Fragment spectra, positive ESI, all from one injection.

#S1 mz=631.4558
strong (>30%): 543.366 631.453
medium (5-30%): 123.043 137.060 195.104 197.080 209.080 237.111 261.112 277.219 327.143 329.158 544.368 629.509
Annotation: Formula candidates: C33H63N2O9+ (score 0.17, explains 95%). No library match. RT 596 s.

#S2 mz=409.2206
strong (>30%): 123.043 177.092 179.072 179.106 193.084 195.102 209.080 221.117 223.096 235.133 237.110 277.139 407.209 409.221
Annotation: Best ion formula, uncertain: C20H34NaO7+. The call may need more than this one scan. (p = 0.65). RT 759 s.
Assigned peaks: m/z 409.221 precursor; m/z 237.110 C11H18NaO4+ (loss of C9H16O3); m/z 193.084 C9H14NaO3+; m/z 179.106 C9H16NaO2+; m/z 179.072 C10H11O3+; m/z 123.043 C5H8NaO2+

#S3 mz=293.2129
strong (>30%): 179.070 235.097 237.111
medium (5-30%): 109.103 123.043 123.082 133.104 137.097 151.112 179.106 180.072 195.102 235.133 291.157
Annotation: Best ion formula, uncertain: C18H29O3+. (p = 0.57). RT 633 s.
Assigned peaks: m/z 235.133 C14H19O3+ (loss of C4H10); m/z 195.102 C11H15O3+ (loss of C7H14); m/z 179.070 C10H11O3+ (loss of C8H18); m/z 151.112 C10H15O+ (loss of C8H14O2); m/z 137.097 C9H13O+ (loss of C9H16O2); m/z 123.082 C8H11O+ (loss of C10H18O2); m/z 109.103 C8H13+ (loss of C10H16O3)

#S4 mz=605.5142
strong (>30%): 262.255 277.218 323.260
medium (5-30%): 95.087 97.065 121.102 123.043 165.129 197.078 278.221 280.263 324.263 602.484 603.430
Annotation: By mass alone: 95.087 C7H11+. Formula candidates: C33H69N2O7+ (score 0.18, explains 83%). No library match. RT 697 s.

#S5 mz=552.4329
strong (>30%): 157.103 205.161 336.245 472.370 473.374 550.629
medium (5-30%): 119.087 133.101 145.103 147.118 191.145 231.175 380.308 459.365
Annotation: By mass alone: 119.087 C9H11+. Formula: undetermined. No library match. RT 709 s.

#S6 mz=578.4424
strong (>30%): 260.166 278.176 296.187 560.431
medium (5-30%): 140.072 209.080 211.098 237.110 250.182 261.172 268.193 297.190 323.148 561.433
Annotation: Precursor loses H2O to 560.431. Formula candidates: C32H61NNaO6+ (score 0.11, explains 92%). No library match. RT 550 s.

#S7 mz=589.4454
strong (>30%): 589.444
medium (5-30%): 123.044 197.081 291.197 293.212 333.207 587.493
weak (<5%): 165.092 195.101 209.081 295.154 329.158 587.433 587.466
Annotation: Formula candidates: C34H62NaO6+ (score 0.27, explains 85%). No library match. RT 593 s.

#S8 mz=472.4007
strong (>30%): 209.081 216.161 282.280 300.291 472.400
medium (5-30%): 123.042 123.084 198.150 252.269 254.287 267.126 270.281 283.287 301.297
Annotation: Best ion formula, uncertain: C27H54NO5+. (p = 0.53). RT 436 s.
Assigned peaks: m/z 472.400 precursor; m/z 300.291 C18H38NO2+ (loss of C9H16O3); m/z 282.280 C18H36NO+ (loss of C9H18O4); m/z 270.281 C17H36NO+; m/z 254.287 C17H36N+; m/z 252.269 C17H34N+; m/z 216.161 C11H22NO3+; m/z 198.150 C11H20NO2+

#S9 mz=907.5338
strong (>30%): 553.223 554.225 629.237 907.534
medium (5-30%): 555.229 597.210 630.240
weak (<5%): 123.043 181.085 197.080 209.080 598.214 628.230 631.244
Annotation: Best ion formula, uncertain: C55H72N4NaO6+. (p = 0.51). RT 757 s.
Assigned peaks: m/z 907.534 precursor; m/z 629.237 C35H34N4NaO6+; m/z 597.210 C35H30N2NaO6+
Chance of each structure for C55H72N4O6 [M+Na]+: Pheophytin-b, C=Cc1c(C)c2cc3nc(c4c5[nH]c(cc6nc(cc1[nH]2)C(C=O)=C6CC)c(C)c5C(=O)C4C(=O)OC)C(CCC(=O)OCC=C(C)CCCC(C)CCCC(C)CCCC(C)C)C3C, p=0.13; other, p=0.87

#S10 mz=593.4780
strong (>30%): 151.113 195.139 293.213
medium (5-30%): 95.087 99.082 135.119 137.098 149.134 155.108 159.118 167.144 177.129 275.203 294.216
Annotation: Best ion formula, uncertain: C36H65O6+. (p = 0.81). RT 597 s.
Assigned peaks: m/z 293.213 C18H29O3+; m/z 275.203 C18H27O2+; m/z 195.139 C12H19O2+; m/z 177.129 C12H17O+; m/z 167.144 C11H19O+; m/z 159.118 C12H15+; m/z 155.108 C9H15O2+; m/z 151.113 C10H15O+; m/z 149.134 C11H17+; m/z 137.098 C9H13O+; m/z 135.119 C10H15+; m/z 99.082 C6H11O+; m/z 95.087 C7H11+

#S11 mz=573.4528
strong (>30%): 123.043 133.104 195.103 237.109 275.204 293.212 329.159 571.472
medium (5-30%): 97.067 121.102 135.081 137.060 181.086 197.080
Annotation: By mass alone: 97.067 C6H9O+. Formula: undetermined. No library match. RT 614 s.

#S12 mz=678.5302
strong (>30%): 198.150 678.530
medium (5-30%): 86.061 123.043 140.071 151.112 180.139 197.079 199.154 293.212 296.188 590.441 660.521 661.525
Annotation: Precursor loses H2O to 660.521. By mass alone: 86.061 C4H8NO+. Formula candidates: C35H72N3O9+ (score 0.15, explains 94%). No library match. RT 647 s.

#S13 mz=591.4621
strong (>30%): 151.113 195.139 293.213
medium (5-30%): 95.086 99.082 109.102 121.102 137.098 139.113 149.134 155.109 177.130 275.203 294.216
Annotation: Formula candidates: C36H63O6+ (score 0.84, explains 94%). The first would be C36H62O6 as [M+H]+. Under C36H63O6+: peaks explained: 293.213 C18H29O3+, 275.203 C18H27O2+, 195.139 C12H19O2+, 177.130 C12H17O+, 155.109 C9H15O2+, 151.113 C10H15O+, 149.134 C11H17+, 139.113 C9H15O+, 137.098 C9H13O+, 121.102 C9H13+, 109.102 C8H13+, 99.082 C6H11O+, 95.086 C7H11+. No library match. RT 576 s.

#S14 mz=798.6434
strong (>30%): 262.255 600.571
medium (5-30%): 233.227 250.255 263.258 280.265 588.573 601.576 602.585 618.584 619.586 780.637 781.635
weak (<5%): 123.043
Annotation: Tentatively the lipid HexCer 40:2;O3 (C46H87NO9, [M+H]+). (p = 0.59). RT 687 s.
Assigned peaks: m/z 780.637 C46H86NO8+ (loss of H2O); m/z 618.584 C40H76NO3+ (loss of C6H12O6); m/z 588.573 C39H74NO2+; m/z 280.265 C18H34NO+; m/z 262.255 C18H32N+; m/z 250.255 C17H32N+; m/z 233.227 C17H29+

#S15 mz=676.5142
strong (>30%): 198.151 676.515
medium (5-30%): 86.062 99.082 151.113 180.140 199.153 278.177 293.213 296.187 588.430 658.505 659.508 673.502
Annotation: Precursor loses H2O to 658.505. Formula candidates: C40H70NO7+ (score 0.87, explains 86%). The first would be C40H69NO7 as [M+H]+. Under C40H70NO7+: fragments: 658.505 C40H68NO6+, 588.430 C35H58NO6+, 296.187 C16H26NO4+, 293.213 C18H29O3+, 278.177 C16H24NO3+, 198.151 C11H20NO2+, 180.140 C11H18NO+, 151.113 C10H15O+, 99.082 C6H11O+, 86.062 C4H8NO+. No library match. RT 623 s.

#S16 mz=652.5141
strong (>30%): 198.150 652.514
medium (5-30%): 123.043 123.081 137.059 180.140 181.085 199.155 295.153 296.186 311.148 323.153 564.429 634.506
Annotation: Precursor loses H2O to 634.506. Formula: undetermined. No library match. RT 643 s.

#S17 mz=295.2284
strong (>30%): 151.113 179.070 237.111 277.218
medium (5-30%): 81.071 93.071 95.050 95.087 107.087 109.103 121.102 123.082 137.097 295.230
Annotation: Ion formula C18H31O3+; adduct and structure open. (p = 0.99). RT 625 s.
Assigned peaks: m/z 295.230 precursor; m/z 277.218 C18H29O2+ (loss of H2O); m/z 151.113 C10H15O+ (loss of C8H16O2); m/z 137.097 C9H13O+ (loss of C9H18O2); m/z 123.082 C8H11O+ (loss of C10H20O2); m/z 121.102 C9H13+ (loss of C9H18O3); m/z 109.103 C8H13+ (loss of C10H18O3); m/z 107.087 C8H11+ (loss of C10H20O3); m/z 95.087 C7H11+; m/z 95.050 C6H7O+; m/z 93.071 C7H9+; m/z 81.071 C6H9+

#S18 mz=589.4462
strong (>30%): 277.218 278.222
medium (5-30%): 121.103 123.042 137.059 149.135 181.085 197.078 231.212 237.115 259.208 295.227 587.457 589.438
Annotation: By mass alone: 149.135 C11H17+, 121.103 C9H13+. Formula candidates: C31H61N2O8+ (score 0.25, explains 86%). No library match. RT 561 s.

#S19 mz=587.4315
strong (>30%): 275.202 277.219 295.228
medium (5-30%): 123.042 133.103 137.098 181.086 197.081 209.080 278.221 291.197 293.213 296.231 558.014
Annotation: By mass alone: 133.103 C10H13+. Formula: undetermined. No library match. RT 549 s.

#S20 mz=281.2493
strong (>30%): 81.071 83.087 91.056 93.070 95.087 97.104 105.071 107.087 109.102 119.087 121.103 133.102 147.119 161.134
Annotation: Tentatively the lipid FA 18:1;O (C18H34O3, [M+H-H2O]+). (p = 0.56). RT 510 s.
Assigned peaks: m/z 147.119 C11H15+ (loss of C7H18O2); m/z 133.102 C10H13+ (loss of C8H20O2); m/z 121.103 C9H13+ (loss of C9H20O2); m/z 119.087 C9H11+ (loss of C9H22O2); m/z 109.102 C8H13+ (loss of C10H20O2); m/z 107.087 C8H11+ (loss of C10H22O2); m/z 105.071 C8H9+ (loss of C10H24O2); m/z 97.104 C7H13+ (loss of C11H20O2); m/z 95.087 C7H11+ (loss of C11H22O2); m/z 93.070 C7H9+ (loss of C11H24O2); m/z 91.056 C7H7+ (loss of C11H26O2); m/z 83.087 C6H11+ (loss of C12H22O2); m/z 81.071 C6H9+

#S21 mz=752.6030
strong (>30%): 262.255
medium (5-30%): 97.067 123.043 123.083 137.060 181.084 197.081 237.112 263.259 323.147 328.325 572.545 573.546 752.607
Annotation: Likely the lipid HexCer 38:3;O2 (C44H81NO8, [M+H]+). (p = 0.76). RT 655 s.
Assigned peaks: m/z 752.607 precursor; m/z 572.545 C38H70NO2+ (loss of C6H12O6); m/z 328.325 C20H42NO2+; m/z 262.255 C18H32N+; m/z 237.112 C13H17O4+; m/z 197.081 C10H13O4+; m/z 137.060 C8H9O2+; m/z 123.083 C8H11O+; m/z 97.067 C6H9O+

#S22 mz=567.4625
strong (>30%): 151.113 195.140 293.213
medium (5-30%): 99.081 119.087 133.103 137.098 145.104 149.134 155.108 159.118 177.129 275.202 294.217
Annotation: By mass alone: 133.103 C10H13+, 119.087 C9H11+. Formula: undetermined. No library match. RT 593 s.

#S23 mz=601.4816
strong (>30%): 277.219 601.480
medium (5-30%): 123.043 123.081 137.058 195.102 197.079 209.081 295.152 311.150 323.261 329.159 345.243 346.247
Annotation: Formula candidates: C33H65N2O7+ (score 0.17, explains 96%). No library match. RT 695 s.

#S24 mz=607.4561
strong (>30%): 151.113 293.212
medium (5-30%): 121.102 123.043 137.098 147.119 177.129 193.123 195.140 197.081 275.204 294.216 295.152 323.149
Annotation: By mass alone: 147.119 C11H15+. Formula: undetermined. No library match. RT 578 s.

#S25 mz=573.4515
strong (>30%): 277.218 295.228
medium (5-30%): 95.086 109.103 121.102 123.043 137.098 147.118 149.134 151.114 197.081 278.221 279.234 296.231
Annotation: Best ion formula, uncertain: C36H61O5+. A better scan would help confirm this. (p = 0.82). RT 562 s.
Assigned peaks: m/z 295.228 C18H31O3+; m/z 279.234 C18H31O2+; m/z 277.218 C18H29O2+; m/z 151.114 C10H15O+; m/z 149.134 C11H17+; m/z 147.118 C11H15+; m/z 137.098 C9H13O+; m/z 121.102 C9H13+; m/z 109.103 C8H13+; m/z 95.086 C7H11+

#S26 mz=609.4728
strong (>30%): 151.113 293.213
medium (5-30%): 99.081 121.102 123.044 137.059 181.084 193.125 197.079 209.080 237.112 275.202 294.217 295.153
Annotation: Best ion formula, uncertain: C32H67NO7P+. What was isolated is the M+1 isotope of that ion. (p = 0.56). RT 597 s.

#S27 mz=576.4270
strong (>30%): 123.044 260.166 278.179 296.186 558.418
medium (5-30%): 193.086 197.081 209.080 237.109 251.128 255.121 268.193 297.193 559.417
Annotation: Precursor loses H2O to 558.418. Formula candidates: C29H58N3O8+ (score 0.30, explains 95%). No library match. RT 527 s.

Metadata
Source given for the study: food metagenome
Instrument: maXis
Material: food and beverage
Method: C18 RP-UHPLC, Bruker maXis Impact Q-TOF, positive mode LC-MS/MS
Extract: ethanol
Data set: Global Foodomics dataset 3500
